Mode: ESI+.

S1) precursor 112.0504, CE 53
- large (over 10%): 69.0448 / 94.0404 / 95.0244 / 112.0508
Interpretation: Likely Cytosine, N=c1ccnc(O)[nH]1 or a close isomer (C4H5N3O, [M+H]+). Class: Diazines. Estimated probability 0.74. It comes off at 15.1 min.
Structure candidates for C4H5N3O [M+H]+, most likely first: Cytosine, N=c1ccnc(O)[nH]1 0.45 | something else 0.55
Peak formulas, by exact mass: 69.0448 C3H5N2+ | 94.0404 C4H4N3+ | 95.0244 C4H3N2O+ | 112.0508 C4H6N3O+ (precursor)

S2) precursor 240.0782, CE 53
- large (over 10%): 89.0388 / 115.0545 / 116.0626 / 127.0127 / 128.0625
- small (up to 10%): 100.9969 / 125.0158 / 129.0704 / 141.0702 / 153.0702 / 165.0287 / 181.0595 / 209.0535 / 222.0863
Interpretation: Ion formula probably C12H15ClNO2+. The call may need more than this one scan. Much of the strong signal is not assigned to this ion. The spectrum may be mixed. It comes off at 15.1 min.

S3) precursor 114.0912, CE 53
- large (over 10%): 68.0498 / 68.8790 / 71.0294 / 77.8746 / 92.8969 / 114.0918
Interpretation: Ion formula probably C6H12NO+. The spectrum may be mixed. It comes off at 15.1 min.

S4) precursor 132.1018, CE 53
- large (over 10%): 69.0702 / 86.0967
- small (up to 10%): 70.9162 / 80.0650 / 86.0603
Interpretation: Ion C6H14NO2+, likely [M+H]+ of C6H13NO2; structure open. Class: Carboxylic acids and derivatives. Estimated probability 0.86. It comes off at 15.2 min.
Structure candidates for C6H13NO2 [M+H]+, most likely first: Leucine, CC(C)CC(N)C(=O)O 0.34 | something else 0.66
Peak formulas, by exact mass: 69.0702 C5H9+ | 86.0603 C4H8NO+ | 86.0967 C5H12N+

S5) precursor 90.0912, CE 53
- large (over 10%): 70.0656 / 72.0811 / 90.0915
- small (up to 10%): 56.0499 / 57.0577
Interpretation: Tentatively Dimethylethanolamine, CN(C)CCO (C4H11NO, [M+H]+). Class: Organonitrogen compounds. Estimated probability 0.58. The spectrum may be mixed. It comes off at 15.2 min.
Structure candidates for C4H11NO [M+H]+, most likely first: Dimethylethanolamine, CN(C)CCO 0.58 | something else 0.42
Peak formulas, by exact mass: 56.0499 C3H6N+ | 72.0811 C4H10N+ | 90.0915 C4H12NO+ (precursor)

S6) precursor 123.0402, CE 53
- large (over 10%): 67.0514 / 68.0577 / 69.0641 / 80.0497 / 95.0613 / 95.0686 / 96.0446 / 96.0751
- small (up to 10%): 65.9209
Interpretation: No annotation. The spectrum may be mixed. It comes off at 15.2 min.

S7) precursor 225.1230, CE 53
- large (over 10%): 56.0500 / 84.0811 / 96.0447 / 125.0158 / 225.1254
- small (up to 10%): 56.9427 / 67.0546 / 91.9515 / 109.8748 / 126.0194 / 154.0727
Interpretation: The ion is C11H17N2O3+. Class: Carboxylic acids and derivatives. Estimated probability 1.00. It comes off at 15.2 min.
Structure candidates, most likely first: 2-amino-6-(3-hydroxypyridin-1-ium-1-yl)hexanoic acid, NC(CCCC[n+]1cccc(O)c1)C(=O)O as [M]+ 0.22 | NC(CCCCn1ccc(=O)cc1)C(=O)O as [M+H]+ (in silico) 0.06 | something else 0.72
Peak formulas, by exact mass: 56.0500 C3H6N+ | 67.0546 C5H7+ | 84.0811 C5H10N+ | 96.0447 C5H6NO+ | 126.0194 C5H4NO3+ | 225.1254 C11H17N2O3+ (precursor)

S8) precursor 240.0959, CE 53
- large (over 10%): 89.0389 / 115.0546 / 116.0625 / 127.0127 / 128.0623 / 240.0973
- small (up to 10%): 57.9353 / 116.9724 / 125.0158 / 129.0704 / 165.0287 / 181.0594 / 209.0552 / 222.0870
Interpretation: The ion is C13H17ClNO+. The selected precursor is its M+2 isotope peak. It comes off at 15.2 min.

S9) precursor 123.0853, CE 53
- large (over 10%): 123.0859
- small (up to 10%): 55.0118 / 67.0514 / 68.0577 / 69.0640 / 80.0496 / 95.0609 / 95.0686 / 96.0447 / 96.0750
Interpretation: Losses from the precursor: HCN to 96.0750. It comes off at 15.2 min.

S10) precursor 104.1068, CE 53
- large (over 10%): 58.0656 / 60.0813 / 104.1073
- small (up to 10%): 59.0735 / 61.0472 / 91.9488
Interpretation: Tentatively Choline, C[N+](C)(C)CCO (C5H14NO, [M]+). Class: Organonitrogen compounds. Estimated probability 0.59. It comes off at 15.2 min.
Structure candidates for C5H14NO [M]+, most likely first: Choline, C[N+](C)(C)CCO 0.59 | something else 0.41
Peak formulas, by exact mass: 58.0656 C3H8N+ | 60.0813 C3H10N+ | 104.1073 C5H14NO+ (precursor)

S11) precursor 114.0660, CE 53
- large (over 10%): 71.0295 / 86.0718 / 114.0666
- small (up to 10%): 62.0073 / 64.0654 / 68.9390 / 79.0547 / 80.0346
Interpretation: Ion formula probably C4H8N3O+. A better scan would help confirm this. It comes off at 15.2 min.

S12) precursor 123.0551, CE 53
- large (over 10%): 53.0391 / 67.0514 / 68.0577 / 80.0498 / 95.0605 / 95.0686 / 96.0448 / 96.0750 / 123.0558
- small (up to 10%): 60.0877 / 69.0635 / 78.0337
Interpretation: The ion is C6H7N2O+. The spectrum may be mixed. It comes off at 15.2 min.

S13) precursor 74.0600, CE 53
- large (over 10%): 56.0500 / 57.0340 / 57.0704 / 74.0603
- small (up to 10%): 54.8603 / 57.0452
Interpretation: Ion C3H8NO+, likely [M+H]+ of C3H7NO; structure open. Estimated probability 0.87. The spectrum may be mixed. It comes off at 15.2 min.
Structure candidates for C3H7NO [M+H]+, most likely first: Aminoacetone, CC(=O)CN 0.51 | something else 0.49
Peak formulas, by exact mass: 56.0500 C3H6N+ | 57.0340 C3H5O+ | 74.0603 C3H8NO+ (precursor)

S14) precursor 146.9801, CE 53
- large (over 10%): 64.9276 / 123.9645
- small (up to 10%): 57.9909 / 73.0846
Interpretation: Likely inorganic or metal-containing ion. Estimated probability 0.65. It comes off at 15.2 min.

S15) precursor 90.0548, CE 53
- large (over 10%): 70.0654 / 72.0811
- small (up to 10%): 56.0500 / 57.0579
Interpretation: The ion is C3H8NO2+. Much of the strong signal is not assigned to this ion. It comes off at 15.3 min.

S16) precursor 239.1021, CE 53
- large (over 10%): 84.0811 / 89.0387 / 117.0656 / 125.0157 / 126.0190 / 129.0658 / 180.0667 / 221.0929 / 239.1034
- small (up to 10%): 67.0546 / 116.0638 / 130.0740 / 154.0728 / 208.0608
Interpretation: The ion is C13H17ClNO+. The selected precursor is its M+1 isotope peak. It comes off at 15.3 min.

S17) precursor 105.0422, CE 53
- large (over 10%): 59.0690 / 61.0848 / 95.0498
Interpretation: The ion is C4H6N2Na+. This ion alone may not settle the call. It comes off at 15.3 min.

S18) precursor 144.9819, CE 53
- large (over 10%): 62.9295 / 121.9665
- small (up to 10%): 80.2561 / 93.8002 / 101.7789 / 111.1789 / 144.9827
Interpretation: Likely inorganic or metal-containing ion. Estimated probability 0.80. It comes off at 15.3 min.

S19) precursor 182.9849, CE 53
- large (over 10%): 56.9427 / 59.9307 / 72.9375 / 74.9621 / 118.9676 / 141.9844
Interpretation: Likely inorganic or metal-containing ion. Estimated probability 0.80. It comes off at 15.3 min.

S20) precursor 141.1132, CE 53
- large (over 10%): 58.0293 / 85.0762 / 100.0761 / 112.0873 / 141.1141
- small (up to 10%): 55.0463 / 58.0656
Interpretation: The ion is C6H13N4+. Much of the strong signal is not assigned to this ion. It comes off at 15.3 min.

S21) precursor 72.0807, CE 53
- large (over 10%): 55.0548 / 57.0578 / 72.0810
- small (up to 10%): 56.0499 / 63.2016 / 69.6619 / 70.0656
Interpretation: The ion is C4H10N+. Estimated probability 1.00. It comes off at 15.3 min.
Peak formulas, by exact mass: 55.0548 C4H7+ | 56.0499 C3H6N+ | 72.0810 C4H10N+ (precursor)

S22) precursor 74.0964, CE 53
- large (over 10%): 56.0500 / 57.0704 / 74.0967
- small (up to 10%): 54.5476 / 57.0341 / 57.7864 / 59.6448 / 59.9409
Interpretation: The ion is C4H12N+. It comes off at 15.3 min.

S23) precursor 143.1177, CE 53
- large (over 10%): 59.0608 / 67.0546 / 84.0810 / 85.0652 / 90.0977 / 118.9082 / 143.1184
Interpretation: Ion C7H15N2O+, likely [M+H]+ of C7H14N2O; structure open. Estimated probability 0.81. It comes off at 15.3 min.
Peak formulas, by exact mass: 59.0608 C2H7N2+ | 67.0546 C5H7+ | 84.0810 C5H10N+ | 85.0652 C5H9O+ | 143.1184 C7H15N2O+ (precursor)

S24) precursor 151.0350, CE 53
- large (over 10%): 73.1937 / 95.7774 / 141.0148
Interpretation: Likely magnesium adduct ion: MgC5H7N2O2+. A better scan would help confirm this. Estimated probability 0.79. It comes off at 15.3 min.

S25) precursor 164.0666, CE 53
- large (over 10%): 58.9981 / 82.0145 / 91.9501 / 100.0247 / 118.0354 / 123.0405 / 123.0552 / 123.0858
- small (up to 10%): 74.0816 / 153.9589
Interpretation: Likely magnesium adduct ion: MgC6H10N3O+. Estimated probability 0.64. It comes off at 15.3 min.

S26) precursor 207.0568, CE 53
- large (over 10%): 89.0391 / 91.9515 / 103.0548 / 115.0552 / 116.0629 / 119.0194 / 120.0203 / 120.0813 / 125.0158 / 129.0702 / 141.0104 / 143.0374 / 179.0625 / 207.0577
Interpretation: Losses from the precursor: CO to 179.0625. It comes off at 15.3 min.

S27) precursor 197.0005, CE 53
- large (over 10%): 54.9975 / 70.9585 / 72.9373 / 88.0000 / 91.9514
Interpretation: Likely inorganic or metal-containing ion. Estimated probability 0.65. It comes off at 15.3 min.

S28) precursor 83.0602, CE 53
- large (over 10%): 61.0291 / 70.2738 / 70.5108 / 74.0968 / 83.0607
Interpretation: Ion C4H7N2+, likely [M+H]+ of C4H6N2; structure open. Much of the strong signal is not assigned to this ion. It comes off at 15.4 min.

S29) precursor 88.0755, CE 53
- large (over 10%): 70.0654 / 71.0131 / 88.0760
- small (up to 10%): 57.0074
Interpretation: Ion C4H10NO+, likely [M+H]+ of C4H9NO; structure open. It comes off at 15.4 min.

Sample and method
Organism: Rattus norvegicus
MS platform: Thermo Q Exactive Orbitrap
Preparation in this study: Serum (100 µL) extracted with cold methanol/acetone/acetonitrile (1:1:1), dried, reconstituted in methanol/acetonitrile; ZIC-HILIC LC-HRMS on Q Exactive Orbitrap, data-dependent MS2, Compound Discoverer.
Health: control (group housed)
Time: 3 weeks treatment
Treatment: vehicle (saline)
Material: serum
Sample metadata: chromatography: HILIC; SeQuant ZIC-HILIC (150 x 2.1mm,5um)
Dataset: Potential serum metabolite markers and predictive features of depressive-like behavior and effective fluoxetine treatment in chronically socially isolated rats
